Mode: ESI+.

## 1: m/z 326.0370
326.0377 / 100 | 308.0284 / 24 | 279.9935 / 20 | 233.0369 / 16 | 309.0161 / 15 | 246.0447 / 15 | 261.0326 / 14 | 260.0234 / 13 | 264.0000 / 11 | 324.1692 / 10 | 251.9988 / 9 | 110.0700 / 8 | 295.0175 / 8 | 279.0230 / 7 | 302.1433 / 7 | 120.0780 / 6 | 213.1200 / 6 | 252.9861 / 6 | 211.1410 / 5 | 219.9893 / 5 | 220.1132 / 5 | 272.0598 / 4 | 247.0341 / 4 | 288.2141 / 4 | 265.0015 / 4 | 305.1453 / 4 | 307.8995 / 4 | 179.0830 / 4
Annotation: Ion formula probably C11H12N5O3S2+. Retention time: 2.1 min.

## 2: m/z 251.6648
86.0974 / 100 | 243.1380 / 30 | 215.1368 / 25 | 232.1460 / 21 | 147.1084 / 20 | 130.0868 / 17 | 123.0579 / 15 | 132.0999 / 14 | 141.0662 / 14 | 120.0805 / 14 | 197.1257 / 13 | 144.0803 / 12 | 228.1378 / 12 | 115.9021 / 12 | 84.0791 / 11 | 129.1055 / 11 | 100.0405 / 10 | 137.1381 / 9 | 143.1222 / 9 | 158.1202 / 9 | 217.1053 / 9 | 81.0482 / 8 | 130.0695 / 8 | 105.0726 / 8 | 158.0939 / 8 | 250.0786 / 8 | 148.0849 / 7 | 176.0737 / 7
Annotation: Formula: undetermined. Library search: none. Retention time: 2.1 min.

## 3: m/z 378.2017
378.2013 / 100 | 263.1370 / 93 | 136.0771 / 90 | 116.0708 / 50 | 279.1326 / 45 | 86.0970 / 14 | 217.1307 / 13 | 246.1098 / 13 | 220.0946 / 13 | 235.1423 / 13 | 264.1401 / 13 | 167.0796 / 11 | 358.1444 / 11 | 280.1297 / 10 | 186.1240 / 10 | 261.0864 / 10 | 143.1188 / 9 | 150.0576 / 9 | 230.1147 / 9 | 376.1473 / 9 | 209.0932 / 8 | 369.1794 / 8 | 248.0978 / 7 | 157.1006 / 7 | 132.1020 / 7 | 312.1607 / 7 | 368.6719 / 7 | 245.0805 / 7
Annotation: Ion formula probably C19H28N3O5+. Retention time: 2.1 min.

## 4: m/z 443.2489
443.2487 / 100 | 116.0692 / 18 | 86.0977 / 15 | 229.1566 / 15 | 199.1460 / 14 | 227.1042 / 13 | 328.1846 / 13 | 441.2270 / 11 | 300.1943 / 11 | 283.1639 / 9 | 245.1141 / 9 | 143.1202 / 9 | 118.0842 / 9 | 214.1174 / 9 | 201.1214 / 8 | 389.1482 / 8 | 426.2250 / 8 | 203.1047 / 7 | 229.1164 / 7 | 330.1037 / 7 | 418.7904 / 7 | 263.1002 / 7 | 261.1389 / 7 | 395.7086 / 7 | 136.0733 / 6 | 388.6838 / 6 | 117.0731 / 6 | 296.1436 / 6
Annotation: Ion formula probably C20H35N4O7+. A better scan would help confirm this. Retention time: 2.1 min.

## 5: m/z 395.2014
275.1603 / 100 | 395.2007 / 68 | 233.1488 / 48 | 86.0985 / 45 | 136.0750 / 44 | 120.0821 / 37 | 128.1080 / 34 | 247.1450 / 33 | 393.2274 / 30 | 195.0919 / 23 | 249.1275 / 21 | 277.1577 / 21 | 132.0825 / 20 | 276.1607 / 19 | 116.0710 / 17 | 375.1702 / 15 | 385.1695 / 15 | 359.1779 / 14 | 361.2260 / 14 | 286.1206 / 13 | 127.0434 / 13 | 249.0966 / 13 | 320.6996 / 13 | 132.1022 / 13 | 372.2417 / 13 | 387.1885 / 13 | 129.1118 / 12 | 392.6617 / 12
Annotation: Precursor loses C6H10O5 to 233.1488. Small ions: 132.1022 C6H14NO2+, 116.0710 C5H10NO2+. Formula: undetermined. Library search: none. Retention time: 2.1 min.

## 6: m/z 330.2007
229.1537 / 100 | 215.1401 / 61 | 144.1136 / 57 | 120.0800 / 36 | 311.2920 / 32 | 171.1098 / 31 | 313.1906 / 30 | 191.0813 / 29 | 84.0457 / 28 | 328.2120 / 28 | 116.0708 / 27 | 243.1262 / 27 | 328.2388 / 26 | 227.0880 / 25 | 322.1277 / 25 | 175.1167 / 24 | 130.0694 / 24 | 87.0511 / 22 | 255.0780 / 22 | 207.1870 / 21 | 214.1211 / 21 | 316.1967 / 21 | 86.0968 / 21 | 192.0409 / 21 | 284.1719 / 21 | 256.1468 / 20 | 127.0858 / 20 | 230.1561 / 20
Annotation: Small ions: 144.1136 C6H14N3O+, 116.0708 C5H10NO2+, 86.0968 C5H12N+. Formula: undetermined. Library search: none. Retention time: 2.1 min.

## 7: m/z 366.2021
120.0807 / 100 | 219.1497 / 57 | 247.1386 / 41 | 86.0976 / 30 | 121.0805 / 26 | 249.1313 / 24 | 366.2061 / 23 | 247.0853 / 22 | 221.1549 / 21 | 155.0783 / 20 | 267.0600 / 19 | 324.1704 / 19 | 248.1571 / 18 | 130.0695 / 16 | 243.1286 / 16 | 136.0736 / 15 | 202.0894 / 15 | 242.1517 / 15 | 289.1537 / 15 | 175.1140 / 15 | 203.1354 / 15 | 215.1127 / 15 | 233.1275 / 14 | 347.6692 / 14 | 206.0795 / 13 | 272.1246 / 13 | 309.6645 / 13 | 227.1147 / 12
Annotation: Ion formula probably C18H28N3O5+. A better scan would help confirm this. Retention time: 2.2 min.

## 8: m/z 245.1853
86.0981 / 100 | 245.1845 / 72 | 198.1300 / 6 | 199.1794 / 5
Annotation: Composition C12H25N2O3+; not identified further. A better scan would help confirm this. Much of the strong signal is not assigned to this ion. Retention time: 2.2 min.

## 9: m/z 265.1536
120.0810 / 100 C8H10N+ | 265.1527 / 45 C14H21N2O3+ precursor | 121.0848 / 20 | 166.0495 / 12 C8H8NO3+ (C6H13N lost) | 118.0867 / 11 C5H12NO2+ | 86.0989 / 7 | 219.1077 / 7 | 249.0859 / 5 | 157.0532 / 5 | 179.8678 / 5 | 229.0820 / 5 | 171.1143 / 5 | 94.0637 / 4 | 219.1494 / 4 C13H19N2O+ (CH2O2 lost) | 228.1350 / 4 | 252.7744 / 4 | 129.1010 / 4
Annotation: Ion C14H21N2O3+, likely [M+H]+ of C14H20N2O3; structure open. Retention time: 2.2 min.
Structure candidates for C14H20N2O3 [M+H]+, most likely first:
- Phenylalanylvaline, CC(C)C(NC(=O)C(N)Cc1ccccc1)C(=O)O 21%
- none of these 79%

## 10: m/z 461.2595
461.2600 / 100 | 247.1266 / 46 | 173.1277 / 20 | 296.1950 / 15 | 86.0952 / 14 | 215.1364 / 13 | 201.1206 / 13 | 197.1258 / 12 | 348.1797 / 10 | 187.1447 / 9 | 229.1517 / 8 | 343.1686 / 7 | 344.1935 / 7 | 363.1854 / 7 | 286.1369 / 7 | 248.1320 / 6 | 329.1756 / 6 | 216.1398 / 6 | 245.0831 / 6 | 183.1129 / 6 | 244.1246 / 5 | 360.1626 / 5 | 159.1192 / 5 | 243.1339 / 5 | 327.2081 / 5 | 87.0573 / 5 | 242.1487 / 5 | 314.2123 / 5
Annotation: Ion formula probably C20H37N4O8+. This spectrum alone may not be enough to confirm it. Retention time: 2.2 min.

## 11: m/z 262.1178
120.0815 / 100 C8H10N+ | 188.0701 / 53 C11H10NO2+ (C2H6N2O lost) | 147.0634 / 20 | 166.0449 / 15 | 189.0718 / 14 | 207.1049 / 14 | 169.1237 / 13 | 169.1044 / 12 | 86.0965 / 11 C5H12N+ | 136.0749 / 11 C8H10NO+ | 240.0114 / 11 | 132.0752 / 11 | 252.0758 / 10 | 232.1532 / 10 | 244.1647 / 10 | 254.1136 / 10 | 129.1029 / 10 | 125.0695 / 9 | 252.1224 / 9 | 216.9753 / 9 | 217.1172 / 9 | 99.0946 / 9 | 114.0566 / 8 | 146.0612 / 8 | 169.0747 / 8 | 215.1352 / 8 | 99.8600 / 8 | 200.7688 / 8
Annotation: Ion C13H16N3O3+, likely [M+H]+ of C13H15N3O3; structure open. Retention time: 2.2 min.

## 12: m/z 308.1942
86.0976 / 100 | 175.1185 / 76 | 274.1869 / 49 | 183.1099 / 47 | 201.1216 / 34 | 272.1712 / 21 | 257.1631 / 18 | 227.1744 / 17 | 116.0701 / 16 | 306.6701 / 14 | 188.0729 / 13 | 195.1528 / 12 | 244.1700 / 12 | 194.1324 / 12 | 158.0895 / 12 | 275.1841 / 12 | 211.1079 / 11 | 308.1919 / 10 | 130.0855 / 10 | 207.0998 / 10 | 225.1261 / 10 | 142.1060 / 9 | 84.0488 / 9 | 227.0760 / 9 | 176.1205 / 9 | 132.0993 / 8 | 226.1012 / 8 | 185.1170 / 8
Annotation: Ion formula probably C16H26N3O3+. Much of the strong signal is not assigned to this ion. Retention time: 2.2 min.

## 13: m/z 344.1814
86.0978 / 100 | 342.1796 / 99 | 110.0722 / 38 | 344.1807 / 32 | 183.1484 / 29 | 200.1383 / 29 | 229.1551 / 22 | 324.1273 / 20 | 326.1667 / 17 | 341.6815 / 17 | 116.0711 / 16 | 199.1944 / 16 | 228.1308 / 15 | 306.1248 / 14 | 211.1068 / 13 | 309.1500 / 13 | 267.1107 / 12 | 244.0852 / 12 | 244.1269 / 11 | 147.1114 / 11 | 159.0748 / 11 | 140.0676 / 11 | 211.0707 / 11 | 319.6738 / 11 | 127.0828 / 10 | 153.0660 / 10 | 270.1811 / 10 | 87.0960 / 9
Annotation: Ion formula probably C15H26N3O6+. A better scan would help confirm this. Retention time: 2.2 min.

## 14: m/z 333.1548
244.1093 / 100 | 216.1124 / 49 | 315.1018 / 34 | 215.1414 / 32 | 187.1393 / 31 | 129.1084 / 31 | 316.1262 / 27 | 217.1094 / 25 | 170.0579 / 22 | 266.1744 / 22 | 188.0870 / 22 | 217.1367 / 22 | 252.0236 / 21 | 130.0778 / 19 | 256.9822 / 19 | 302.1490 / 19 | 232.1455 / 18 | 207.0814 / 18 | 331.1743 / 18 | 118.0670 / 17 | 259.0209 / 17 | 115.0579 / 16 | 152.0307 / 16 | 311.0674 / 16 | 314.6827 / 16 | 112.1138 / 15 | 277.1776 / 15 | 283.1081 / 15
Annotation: Ion formula probably C16H21N4O4+. Retention time: 2.2 min.

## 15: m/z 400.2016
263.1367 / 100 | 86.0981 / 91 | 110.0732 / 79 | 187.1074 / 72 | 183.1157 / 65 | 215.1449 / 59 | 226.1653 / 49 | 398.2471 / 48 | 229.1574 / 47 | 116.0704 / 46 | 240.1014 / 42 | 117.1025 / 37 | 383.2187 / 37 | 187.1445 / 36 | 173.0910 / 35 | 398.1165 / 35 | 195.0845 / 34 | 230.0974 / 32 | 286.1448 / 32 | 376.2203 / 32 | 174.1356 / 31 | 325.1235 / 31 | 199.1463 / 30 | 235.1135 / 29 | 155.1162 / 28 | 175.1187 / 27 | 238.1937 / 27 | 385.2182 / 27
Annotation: Small ions: 117.1025 C5H13N2O+, 116.0704 C5H10NO2+. Formula: undetermined. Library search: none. Retention time: 2.2 min.

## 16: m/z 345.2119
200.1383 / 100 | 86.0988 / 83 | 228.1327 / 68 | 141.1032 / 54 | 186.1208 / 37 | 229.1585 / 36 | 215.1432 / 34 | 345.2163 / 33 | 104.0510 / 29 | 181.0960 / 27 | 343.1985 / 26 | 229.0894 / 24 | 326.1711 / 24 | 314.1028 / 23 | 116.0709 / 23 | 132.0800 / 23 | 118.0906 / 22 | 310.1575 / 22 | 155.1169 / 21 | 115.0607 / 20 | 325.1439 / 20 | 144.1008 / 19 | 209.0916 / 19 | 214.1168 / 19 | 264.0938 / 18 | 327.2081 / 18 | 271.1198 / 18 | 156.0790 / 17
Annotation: Composition C15H29N4O5+; not identified further. A better scan would help confirm this. Retention time: 2.2 min.

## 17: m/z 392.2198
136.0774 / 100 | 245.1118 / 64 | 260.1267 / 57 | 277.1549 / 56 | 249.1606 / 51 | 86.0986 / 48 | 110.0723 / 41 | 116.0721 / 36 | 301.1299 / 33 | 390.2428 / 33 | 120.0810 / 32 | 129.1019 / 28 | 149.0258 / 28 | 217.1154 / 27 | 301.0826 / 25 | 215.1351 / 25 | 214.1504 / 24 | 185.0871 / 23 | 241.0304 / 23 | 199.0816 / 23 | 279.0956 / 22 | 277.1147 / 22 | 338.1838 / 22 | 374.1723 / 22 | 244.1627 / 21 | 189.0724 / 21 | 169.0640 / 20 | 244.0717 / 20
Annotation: Small ions: 129.1019 C6H13N2O+, 120.0810 C8H10N+. Formula: undetermined. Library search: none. Retention time: 2.2 min.

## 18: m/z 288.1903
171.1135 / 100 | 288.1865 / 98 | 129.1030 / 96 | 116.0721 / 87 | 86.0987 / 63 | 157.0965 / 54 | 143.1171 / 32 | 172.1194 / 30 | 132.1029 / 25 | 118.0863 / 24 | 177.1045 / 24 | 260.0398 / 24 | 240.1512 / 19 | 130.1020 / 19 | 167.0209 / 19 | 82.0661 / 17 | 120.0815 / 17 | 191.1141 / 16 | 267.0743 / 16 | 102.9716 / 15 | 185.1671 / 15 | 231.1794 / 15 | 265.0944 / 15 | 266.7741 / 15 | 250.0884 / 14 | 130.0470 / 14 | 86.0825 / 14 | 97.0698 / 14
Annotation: Small ions: 118.0863 C5H12NO2+. Formula: undetermined. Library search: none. Retention time: 2.3 min.

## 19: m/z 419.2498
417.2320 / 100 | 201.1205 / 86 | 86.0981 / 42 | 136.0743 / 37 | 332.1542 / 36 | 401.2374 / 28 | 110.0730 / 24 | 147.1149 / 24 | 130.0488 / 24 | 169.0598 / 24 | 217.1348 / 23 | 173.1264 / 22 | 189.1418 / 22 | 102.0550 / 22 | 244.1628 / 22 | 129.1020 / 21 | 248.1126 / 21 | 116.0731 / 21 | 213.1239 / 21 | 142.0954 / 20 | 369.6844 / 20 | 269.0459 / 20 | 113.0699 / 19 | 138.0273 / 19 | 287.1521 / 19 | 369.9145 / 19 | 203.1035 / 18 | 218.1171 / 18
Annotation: Small ions: 129.1020 C6H13N2O+, 102.0550 C4H8NO2+. Formula: undetermined. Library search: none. Retention time: 2.3 min.

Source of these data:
Species: Mus musculus
Instrument: maXis
Run details: health: Colon, NASH, obese; material: feces; method: reverse phase C18, ESI positive, maXis Impact HD; extract: ethanol-water (9:1); antibiotics: none; treatment: high-fat diet; time: 11 months; strain: C57Bl/6
Data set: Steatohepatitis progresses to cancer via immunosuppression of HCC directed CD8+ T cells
